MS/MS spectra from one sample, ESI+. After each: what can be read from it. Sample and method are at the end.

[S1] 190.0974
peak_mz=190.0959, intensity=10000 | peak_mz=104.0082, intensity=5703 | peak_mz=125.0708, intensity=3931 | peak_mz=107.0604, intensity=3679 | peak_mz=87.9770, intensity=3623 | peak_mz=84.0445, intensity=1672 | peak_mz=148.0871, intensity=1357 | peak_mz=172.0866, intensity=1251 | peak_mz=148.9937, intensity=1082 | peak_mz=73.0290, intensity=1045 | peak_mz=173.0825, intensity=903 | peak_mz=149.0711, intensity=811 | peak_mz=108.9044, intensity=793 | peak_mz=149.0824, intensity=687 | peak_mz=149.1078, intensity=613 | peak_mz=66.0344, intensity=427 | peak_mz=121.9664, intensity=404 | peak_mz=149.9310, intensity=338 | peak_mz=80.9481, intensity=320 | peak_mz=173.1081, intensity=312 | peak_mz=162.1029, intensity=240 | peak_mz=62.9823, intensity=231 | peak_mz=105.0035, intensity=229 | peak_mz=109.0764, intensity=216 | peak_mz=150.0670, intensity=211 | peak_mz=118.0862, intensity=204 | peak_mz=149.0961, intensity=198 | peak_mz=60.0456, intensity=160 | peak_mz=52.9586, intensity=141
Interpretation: Best ion formula, uncertain: C10H12N3O+. Elutes at 8.0 min.

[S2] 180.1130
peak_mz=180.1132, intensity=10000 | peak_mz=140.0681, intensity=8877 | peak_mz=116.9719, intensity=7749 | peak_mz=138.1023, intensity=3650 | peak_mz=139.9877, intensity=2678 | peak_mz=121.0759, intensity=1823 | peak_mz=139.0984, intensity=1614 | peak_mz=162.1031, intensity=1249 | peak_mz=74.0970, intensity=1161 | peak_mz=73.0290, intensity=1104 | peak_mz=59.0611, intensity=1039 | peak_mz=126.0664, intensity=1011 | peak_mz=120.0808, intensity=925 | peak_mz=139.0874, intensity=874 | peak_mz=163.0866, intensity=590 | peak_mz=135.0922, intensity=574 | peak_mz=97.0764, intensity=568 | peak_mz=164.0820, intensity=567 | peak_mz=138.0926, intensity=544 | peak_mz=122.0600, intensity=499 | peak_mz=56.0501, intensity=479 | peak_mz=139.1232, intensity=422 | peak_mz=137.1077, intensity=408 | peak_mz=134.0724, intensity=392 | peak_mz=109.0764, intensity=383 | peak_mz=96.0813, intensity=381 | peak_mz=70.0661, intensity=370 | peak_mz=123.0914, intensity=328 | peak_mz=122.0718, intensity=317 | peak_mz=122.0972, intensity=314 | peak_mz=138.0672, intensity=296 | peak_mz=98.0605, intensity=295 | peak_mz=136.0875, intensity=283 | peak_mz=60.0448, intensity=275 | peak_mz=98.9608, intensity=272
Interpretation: Likely formula C9H13N3O ([M+H]+, ion C9H14N3O+). Elutes at 8.1 min.

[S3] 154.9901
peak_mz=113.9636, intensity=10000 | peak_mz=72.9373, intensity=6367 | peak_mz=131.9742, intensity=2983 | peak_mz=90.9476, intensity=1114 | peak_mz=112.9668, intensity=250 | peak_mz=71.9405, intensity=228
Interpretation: Reads as inorganic or metal-containing ion. Estimated probability 0.80. Elutes at 8.2 min.

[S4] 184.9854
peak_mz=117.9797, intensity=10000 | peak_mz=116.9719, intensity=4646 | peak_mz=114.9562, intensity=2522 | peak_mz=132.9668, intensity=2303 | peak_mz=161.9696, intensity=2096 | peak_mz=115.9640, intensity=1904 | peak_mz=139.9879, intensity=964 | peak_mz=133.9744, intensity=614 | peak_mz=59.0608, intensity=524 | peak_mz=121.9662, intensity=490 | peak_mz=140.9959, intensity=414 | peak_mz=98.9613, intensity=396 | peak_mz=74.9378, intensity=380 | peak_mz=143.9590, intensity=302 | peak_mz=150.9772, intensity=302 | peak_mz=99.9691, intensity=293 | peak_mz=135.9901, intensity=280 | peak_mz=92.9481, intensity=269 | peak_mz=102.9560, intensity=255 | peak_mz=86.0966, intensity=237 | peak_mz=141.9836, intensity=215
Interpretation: Reads as inorganic or metal-containing ion. Estimated probability 0.80. Elutes at 8.0 min.

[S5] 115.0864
peak_mz=73.0762, intensity=10000, ion=C3H9N2+ (loss of C2H2O) | peak_mz=70.0654, intensity=3904, ion=C4H8N+ (loss of CH3NO) | peak_mz=56.0499, intensity=3213, ion=C3H6N+ (loss of C2H5NO) | peak_mz=59.0608, intensity=3123, ion=C2H7N2+ (loss of C3H4O) | peak_mz=74.0602, intensity=1285, ion=C3H8NO+ (loss of C2H3N) | peak_mz=115.0867, intensity=1063, ion=C5H11N2O+ precursor | peak_mz=58.0655, intensity=644, ion=C3H8N+ (loss of C2H3NO) | peak_mz=60.0448, intensity=439, ion=C2H6NO+ (loss of C3H5N) | peak_mz=72.0810, intensity=292 | peak_mz=74.0966, intensity=243 | peak_mz=57.0340, intensity=214
Interpretation: Likely formula C5H10N2O ([M+H]+, ion C5H11N2O+). Estimated probability 0.89. Elutes at 8.0 min.
Possible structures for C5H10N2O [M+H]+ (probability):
0.10 N-(1-aminopropylidene)acetamide, CCC(N)=NC(C)=O
0.05 N-ethanimidoyl-N-methylacetamide, CC(=N)N(C)C(C)=O
0.85 not listed

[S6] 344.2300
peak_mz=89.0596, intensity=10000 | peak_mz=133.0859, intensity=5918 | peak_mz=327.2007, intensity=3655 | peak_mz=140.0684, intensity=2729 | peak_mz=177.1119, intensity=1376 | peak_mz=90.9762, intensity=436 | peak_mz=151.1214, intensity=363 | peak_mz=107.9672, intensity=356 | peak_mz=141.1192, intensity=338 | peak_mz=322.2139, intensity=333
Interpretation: Small ions: 133.0859 C6H13O3+, 89.0596 C4H9O2+. Commonly read as 133.0859 (polyethylene glycol unit), 89.0596 (polyethylene glycol unit), though other structures fit. Elutes at 8.1 min.

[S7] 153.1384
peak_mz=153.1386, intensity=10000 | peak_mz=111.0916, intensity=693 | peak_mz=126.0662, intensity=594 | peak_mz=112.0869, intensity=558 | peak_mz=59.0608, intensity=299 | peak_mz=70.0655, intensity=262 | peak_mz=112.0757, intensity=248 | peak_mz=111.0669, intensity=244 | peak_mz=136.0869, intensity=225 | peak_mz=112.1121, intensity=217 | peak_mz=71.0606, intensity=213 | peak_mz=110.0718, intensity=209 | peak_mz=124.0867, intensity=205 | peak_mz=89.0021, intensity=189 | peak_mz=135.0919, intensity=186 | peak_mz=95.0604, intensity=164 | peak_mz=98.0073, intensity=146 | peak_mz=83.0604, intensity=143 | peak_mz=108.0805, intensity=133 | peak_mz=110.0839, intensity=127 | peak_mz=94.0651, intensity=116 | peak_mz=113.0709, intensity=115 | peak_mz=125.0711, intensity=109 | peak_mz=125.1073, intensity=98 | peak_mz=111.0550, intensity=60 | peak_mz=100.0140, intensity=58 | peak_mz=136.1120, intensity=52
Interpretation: Best ion formula, uncertain: C9H17N2+. Elutes at 8.0 min.

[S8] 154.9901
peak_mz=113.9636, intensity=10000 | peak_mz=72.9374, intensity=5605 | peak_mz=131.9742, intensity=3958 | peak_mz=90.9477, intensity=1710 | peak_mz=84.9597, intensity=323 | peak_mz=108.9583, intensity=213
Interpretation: Reads as inorganic or metal-containing ion. Estimated probability 0.80. Elutes at 8.4 min.

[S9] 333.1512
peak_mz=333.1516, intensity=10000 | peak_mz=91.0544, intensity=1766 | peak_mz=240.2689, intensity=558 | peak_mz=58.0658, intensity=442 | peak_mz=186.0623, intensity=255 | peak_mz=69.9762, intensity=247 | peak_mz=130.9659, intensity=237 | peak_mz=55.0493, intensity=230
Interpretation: The ion is C13H26NaO8+. Another ion of the same compound would help confirm this. Elutes at 8.1 min.

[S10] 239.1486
peak_mz=89.0597, intensity=10000, ion=C4H9O2+ | peak_mz=73.0286, intensity=4294, ion=C3H5O2+ | peak_mz=133.0860, intensity=3677, ion=C6H13O3+ | peak_mz=195.1224, intensity=2573, ion=C8H19O5+ (loss of C2H4O) | peak_mz=223.1192, intensity=448 | peak_mz=62.9825, intensity=343 | peak_mz=87.0441, intensity=330 | peak_mz=107.0707, intensity=305 | peak_mz=103.8850, intensity=239 | peak_mz=59.0609, intensity=219 | peak_mz=90.9771, intensity=202
Interpretation: Likely pentaethylene glycol, OCCOCCOCCOCCOCCO (C10H22O6, [M+H]+). Estimated probability 0.88. Elutes at 8.0 min.
Possible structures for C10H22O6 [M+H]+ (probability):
0.88 pentaethylene glycol, OCCOCCOCCOCCOCCO
0.12 not listed

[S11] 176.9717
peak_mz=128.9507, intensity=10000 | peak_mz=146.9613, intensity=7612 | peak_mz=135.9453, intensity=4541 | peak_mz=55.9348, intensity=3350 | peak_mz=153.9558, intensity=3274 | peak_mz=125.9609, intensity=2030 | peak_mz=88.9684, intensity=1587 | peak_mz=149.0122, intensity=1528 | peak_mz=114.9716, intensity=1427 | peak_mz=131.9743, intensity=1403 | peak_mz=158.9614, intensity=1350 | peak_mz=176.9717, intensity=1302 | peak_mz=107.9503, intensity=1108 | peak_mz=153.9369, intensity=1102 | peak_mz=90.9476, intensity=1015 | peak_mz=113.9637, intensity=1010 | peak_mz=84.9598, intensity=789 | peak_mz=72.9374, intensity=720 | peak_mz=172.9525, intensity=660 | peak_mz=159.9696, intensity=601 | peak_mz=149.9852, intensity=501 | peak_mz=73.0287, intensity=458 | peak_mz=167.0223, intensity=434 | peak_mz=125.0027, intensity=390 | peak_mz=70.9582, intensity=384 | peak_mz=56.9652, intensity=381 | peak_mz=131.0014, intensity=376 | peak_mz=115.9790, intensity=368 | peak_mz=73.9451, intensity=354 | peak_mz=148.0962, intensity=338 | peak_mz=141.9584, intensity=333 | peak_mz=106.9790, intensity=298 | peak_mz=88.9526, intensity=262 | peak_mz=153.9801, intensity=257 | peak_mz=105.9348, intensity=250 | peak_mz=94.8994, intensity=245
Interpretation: Reads as inorganic or metal-containing ion. Estimated probability 0.80. Elutes at 8.4 min.

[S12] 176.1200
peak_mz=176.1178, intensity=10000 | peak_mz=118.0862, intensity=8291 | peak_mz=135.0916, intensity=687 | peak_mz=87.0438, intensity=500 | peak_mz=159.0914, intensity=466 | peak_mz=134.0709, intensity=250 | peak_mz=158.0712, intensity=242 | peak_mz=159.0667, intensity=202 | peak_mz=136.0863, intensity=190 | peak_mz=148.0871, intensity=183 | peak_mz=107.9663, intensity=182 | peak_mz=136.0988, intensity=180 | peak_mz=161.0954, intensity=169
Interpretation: Likely formula C10H13N3 ([M+H]+, ion C10H14N3+). Elutes at 8.0 min.

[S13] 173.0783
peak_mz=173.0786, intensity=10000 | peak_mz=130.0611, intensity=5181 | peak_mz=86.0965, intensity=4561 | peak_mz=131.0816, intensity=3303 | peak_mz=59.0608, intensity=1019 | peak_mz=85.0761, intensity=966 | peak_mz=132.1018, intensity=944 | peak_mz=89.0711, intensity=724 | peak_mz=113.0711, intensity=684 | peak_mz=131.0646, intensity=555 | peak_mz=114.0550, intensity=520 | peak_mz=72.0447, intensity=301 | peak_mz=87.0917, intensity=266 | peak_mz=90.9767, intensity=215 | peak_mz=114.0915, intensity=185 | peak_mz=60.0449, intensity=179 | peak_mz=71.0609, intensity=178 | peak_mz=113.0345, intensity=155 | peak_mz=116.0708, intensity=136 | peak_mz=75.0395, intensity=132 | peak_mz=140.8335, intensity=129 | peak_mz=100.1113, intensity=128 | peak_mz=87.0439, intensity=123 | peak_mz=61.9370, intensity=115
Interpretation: Small ions: 131.0816 C5H11N2O2+, 114.0550 C5H8NO2+, 113.0711 C5H9N2O+. Elutes at 8.0 min.

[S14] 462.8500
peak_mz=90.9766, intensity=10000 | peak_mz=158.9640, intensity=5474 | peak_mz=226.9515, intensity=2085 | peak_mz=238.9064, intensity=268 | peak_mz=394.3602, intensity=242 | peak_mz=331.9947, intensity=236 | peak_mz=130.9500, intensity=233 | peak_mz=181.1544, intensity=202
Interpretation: Reads as salt cluster ion (C4H8O10Cl2Na6K+). Estimated probability 0.87. Elutes at 8.0 min.

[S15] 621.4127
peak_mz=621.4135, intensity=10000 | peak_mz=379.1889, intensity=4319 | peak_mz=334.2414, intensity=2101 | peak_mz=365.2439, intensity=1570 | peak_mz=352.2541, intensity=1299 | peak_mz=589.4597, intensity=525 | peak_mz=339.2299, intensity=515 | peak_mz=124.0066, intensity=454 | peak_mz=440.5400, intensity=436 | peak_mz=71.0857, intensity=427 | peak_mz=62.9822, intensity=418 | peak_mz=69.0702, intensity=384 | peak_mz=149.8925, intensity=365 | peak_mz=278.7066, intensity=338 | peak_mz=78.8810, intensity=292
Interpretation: Ranked ion formulas (unconfirmed): C32H62O9P+, score 0.20. Small ions: 71.0857 C5H11+, 69.0702 C5H9+. Elutes at 8.1 min.

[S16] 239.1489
peak_mz=89.0597, intensity=10000, ion=C4H9O2+ | peak_mz=73.0285, intensity=4009, ion=C3H5O2+ | peak_mz=133.0859, intensity=3496, ion=C6H13O3+ | peak_mz=138.0547, intensity=2659 | peak_mz=195.1227, intensity=2554, ion=C8H19O5+ (loss of C2H4O) | peak_mz=139.0582, intensity=1051 | peak_mz=59.0608, intensity=497 | peak_mz=177.1124, intensity=434, ion=C8H17O4+ (loss of C2H6O2) | peak_mz=151.0967, intensity=383 | peak_mz=87.0439, intensity=376 | peak_mz=223.1180, intensity=368 | peak_mz=62.9822, intensity=308 | peak_mz=119.1055, intensity=280 | peak_mz=124.0269, intensity=259 | peak_mz=128.9756, intensity=252 | peak_mz=94.0655, intensity=251 | peak_mz=108.8715, intensity=241
Interpretation: Likely pentaethylene glycol, OCCOCCOCCOCCOCCO (C10H22O6, [M+H]+). Estimated probability 0.86. Elutes at 8.2 min.
Possible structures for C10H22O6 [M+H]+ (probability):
0.86 pentaethylene glycol, OCCOCCOCCOCCOCCO
0.14 not listed

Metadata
Source given for the study: environmental samples
Mass spectrometer: Q Exactive
Preparation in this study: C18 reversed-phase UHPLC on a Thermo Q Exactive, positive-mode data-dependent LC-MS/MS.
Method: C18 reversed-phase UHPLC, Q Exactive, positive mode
Dataset: EMP 500 Metabolomics
